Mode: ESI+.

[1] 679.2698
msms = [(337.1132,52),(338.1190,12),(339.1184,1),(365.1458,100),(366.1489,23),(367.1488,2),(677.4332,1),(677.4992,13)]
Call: Candidate ion formulas, none certain: C33H43O15+, score 0.09. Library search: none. Retention 7.9 min.

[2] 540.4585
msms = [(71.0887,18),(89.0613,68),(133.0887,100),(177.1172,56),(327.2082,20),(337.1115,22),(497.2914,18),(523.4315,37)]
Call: Precursor loses NH3 to 523.4315. Small ions: 89.0613 C4H9O2+. Possible markers: 89.0613 (polyethylene glycol unit). No formula scored well. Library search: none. Retention 8.1 min.

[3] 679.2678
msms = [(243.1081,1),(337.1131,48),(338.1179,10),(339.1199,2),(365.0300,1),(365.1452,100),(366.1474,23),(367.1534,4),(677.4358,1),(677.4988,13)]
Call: Candidate ion formulas, none certain: C33H43O15+, score 0.23. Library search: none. Retention 8.0 min.

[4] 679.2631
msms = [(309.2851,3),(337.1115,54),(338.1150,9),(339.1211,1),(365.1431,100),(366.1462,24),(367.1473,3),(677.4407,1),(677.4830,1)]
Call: Candidate ion formulas, none certain: C33H43O15+, score 0.42. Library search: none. Retention 8.5 min.

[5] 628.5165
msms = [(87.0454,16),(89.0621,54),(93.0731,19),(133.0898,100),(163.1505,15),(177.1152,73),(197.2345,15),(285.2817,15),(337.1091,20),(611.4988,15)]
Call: Small ions: 163.1505 C12H19+, 89.0621 C4H9O2+, 87.0454 C4H7O2+. Possible markers: 89.0621 (polyethylene glycol unit). No formula scored well. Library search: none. Retention 8.1 min.

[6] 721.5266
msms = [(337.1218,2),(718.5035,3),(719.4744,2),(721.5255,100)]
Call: Tentative composition C40H74NaO9+. This ion alone may not settle the call. Retention 7.8 min.

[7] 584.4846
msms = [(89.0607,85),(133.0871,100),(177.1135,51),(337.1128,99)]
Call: [M+NH4]+ of C30H62O9; a weak lead is CCCCCCCCCCCCCCOCCOCCOCCOCCOCCOCCOCCOCCO or something close to it. A better scan would help confirm this. Confidence 0.52. Retention 8.1 min.
Structure candidates for C30H62O9 [M+NH4]+, most likely first: CCCCCCCCCCCCCCOCCOCCOCCOCCOCCOCCOCCOCCO, p=52%; not listed, p=48%
Annotated peaks: 89.0607: C4H9O2+; 133.0871: C6H13O3+; 177.1135: C8H17O4+

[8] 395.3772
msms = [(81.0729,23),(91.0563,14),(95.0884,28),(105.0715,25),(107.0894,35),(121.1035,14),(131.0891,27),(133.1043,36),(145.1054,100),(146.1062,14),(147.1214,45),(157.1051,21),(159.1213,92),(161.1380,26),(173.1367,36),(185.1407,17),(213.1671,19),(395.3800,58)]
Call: Small ions: 121.1035 C9H13+. No formula scored well. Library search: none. Retention 7.8 min.

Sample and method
Source: Homo sapiens
MS platform: maXis
Preparation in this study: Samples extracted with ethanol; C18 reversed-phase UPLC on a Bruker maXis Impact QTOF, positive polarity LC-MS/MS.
Method: C18 RP-UPLC maXis Impact positive mode
Clinical group: healthy late preterm infant
Material: feces
